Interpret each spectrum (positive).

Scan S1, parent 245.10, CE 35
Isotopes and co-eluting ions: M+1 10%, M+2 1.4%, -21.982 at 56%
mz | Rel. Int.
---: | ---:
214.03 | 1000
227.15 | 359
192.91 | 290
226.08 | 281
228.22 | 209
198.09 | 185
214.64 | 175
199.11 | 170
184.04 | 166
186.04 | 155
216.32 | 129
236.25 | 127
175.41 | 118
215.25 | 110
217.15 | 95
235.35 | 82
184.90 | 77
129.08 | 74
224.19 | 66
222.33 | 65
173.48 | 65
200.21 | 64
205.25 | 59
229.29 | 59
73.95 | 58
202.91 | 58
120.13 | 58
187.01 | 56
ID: Best ion formula, uncertain: C9H18NaO6+. This spectrum alone may not be enough to confirm it. Elutes at 839 s.

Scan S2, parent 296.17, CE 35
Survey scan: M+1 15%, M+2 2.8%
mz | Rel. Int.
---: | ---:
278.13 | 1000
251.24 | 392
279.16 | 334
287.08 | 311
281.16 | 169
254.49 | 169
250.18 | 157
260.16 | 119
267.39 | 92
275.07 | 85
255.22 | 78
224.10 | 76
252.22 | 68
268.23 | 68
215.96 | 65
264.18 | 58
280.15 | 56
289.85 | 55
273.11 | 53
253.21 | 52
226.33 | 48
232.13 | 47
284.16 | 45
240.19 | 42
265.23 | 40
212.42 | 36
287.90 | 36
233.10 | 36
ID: Best ion formula, uncertain: C12H26NO7+. This spectrum alone may not be enough to confirm it. Elutes at 808 s.

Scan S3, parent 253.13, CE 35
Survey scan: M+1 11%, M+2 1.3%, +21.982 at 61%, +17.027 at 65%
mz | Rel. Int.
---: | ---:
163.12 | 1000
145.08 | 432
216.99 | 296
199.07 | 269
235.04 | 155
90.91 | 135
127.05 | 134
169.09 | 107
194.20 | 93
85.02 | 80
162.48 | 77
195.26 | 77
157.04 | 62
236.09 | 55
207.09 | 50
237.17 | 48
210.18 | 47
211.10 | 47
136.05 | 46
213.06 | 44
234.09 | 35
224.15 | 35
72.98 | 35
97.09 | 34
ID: Best ion formula, uncertain: C10H21O7+. This spectrum alone may not be enough to confirm it. Elutes at 800 s.

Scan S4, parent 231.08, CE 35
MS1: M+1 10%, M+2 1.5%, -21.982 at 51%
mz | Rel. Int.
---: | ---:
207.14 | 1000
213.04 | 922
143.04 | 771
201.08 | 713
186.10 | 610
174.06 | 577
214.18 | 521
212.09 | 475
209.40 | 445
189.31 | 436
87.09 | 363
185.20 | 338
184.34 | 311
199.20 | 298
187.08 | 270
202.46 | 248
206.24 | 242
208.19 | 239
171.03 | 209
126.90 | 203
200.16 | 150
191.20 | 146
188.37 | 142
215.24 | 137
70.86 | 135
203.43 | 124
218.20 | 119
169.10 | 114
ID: Best ion formula, uncertain: C14H15OS+. This spectrum alone may not be enough to confirm it. Elutes at 647 s.

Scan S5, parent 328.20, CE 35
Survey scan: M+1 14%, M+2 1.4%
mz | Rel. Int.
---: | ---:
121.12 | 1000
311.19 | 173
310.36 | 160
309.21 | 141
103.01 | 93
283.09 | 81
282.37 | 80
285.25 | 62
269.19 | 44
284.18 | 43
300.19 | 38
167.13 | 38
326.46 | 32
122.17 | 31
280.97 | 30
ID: Best ion formula, uncertain: C13H30NO8+. This spectrum alone may not be enough to confirm it. Elutes at 856 s.

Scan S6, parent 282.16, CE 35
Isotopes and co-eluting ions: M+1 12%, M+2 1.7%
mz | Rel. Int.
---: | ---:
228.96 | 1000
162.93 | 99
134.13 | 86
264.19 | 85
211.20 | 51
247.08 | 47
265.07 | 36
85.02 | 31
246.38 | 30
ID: Best ion formula, uncertain: C11H24NO7+. This spectrum alone may not be enough to confirm it. Elutes at 820 s.

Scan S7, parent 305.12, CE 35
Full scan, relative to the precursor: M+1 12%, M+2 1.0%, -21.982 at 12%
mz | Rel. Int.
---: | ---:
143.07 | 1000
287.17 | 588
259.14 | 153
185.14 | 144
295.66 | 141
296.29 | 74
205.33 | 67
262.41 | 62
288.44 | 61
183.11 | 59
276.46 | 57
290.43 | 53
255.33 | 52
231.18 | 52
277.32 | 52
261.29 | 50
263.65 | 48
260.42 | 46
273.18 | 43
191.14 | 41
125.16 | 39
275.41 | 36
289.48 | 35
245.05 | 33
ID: Best ion formula, uncertain: C11H22NaO8+. This spectrum alone may not be enough to confirm it. Elutes at 854 s.

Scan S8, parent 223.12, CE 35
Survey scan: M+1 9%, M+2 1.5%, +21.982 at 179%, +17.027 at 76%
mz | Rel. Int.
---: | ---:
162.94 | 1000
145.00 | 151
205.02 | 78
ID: Best ion formula, uncertain: C9H19O6+. This spectrum alone may not be enough to confirm it. Elutes at 841 s.

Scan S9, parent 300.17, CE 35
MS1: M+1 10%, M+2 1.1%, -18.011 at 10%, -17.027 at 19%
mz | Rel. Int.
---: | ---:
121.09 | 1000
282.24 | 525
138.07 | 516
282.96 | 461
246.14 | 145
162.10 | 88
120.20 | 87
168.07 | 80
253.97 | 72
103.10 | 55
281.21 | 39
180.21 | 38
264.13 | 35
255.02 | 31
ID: Best ion formula, uncertain: C12H22N5O4+. This spectrum alone may not be enough to confirm it. Elutes at 855 s.

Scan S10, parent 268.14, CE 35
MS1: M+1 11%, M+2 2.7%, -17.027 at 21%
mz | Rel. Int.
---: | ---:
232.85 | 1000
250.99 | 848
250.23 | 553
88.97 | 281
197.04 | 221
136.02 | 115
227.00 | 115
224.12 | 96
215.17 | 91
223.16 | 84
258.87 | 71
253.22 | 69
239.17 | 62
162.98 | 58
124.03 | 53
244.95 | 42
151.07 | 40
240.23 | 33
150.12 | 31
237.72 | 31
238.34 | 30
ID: Best ion formula, uncertain: C10H22NO7+. This spectrum alone may not be enough to confirm it. Elutes at 803 s.

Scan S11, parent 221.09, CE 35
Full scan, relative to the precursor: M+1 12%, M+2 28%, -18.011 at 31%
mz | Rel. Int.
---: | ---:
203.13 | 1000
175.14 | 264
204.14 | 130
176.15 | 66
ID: Best ion formula, uncertain: C11H13N2O3+. This spectrum alone may not be enough to confirm it. Elutes at 814 s.

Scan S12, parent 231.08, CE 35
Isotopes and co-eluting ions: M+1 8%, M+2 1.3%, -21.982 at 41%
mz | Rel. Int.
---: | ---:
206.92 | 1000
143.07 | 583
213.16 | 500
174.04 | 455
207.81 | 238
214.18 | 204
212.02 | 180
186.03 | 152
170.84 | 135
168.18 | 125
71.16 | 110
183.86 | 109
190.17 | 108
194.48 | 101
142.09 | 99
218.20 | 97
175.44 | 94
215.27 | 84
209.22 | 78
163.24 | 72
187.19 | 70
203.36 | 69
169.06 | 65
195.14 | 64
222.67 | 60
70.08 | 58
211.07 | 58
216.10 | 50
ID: Best ion formula, uncertain: C14H15OS+. This spectrum alone may not be enough to confirm it. Elutes at 685 s.

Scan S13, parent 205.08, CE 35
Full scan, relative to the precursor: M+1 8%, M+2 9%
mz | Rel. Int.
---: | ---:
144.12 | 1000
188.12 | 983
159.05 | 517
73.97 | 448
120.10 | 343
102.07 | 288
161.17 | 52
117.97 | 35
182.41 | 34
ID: Best ion formula, uncertain: C7H13N2O5+. This spectrum alone may not be enough to confirm it. Elutes at 654 s.

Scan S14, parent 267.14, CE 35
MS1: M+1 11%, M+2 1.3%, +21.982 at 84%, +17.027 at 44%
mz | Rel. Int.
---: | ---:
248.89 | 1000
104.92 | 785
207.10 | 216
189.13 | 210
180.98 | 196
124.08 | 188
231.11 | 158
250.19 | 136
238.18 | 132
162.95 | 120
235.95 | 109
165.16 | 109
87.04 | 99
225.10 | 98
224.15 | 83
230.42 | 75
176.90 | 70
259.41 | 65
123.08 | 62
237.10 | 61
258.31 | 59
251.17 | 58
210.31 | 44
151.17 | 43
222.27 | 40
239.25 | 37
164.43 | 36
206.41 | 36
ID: Best ion formula, uncertain: C11H23O7+. This spectrum alone may not be enough to confirm it. Elutes at 836 s.

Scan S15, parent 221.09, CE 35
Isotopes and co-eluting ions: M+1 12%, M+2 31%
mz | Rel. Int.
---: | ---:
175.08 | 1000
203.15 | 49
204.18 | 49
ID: Best ion formula, uncertain: C11H13N2O3+. This spectrum alone may not be enough to confirm it. Elutes at 734 s.

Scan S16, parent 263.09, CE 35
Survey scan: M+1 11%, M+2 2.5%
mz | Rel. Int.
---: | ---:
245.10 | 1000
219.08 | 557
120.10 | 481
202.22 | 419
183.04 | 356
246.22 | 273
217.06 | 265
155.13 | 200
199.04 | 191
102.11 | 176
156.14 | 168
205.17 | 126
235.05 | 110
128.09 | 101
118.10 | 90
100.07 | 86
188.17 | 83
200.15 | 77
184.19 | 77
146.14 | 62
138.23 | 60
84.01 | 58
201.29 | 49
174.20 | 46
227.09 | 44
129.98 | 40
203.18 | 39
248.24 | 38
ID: Best ion formula, uncertain: C9H15N2O7+. This spectrum alone may not be enough to confirm it. Elutes at 673 s.

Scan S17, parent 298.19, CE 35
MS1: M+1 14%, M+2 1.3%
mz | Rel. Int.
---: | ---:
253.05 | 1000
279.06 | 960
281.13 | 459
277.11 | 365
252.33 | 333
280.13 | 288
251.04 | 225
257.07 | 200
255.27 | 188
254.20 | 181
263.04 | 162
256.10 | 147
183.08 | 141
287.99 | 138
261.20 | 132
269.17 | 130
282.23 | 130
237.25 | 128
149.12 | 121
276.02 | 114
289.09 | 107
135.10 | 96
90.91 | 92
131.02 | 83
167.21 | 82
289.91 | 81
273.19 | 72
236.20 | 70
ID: Best ion formula, uncertain: C12H28NO7+. This spectrum alone may not be enough to confirm it. Elutes at 860 s.

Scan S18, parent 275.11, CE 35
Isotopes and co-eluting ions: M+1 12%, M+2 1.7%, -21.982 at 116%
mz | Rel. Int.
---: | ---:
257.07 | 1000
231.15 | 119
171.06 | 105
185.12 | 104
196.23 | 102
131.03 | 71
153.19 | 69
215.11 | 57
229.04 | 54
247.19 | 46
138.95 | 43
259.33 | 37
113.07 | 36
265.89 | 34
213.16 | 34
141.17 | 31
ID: Best ion formula, uncertain: C12H19O7+. This spectrum alone may not be enough to confirm it. Elutes at 784 s.

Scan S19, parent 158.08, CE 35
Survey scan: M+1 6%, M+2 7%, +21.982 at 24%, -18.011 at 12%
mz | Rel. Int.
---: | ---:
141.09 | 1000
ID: Best ion formula, uncertain: C7H12NO3+. This spectrum alone may not be enough to confirm it. Elutes at 747 s.

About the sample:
Listed for the study as a whole: Medicago truncatula, blank sample
Instrument: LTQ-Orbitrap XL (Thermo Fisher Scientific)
Sample metadata: cultivar: Jemalong A17; tissue: shoot; treatment: 15N-labeled
Dataset: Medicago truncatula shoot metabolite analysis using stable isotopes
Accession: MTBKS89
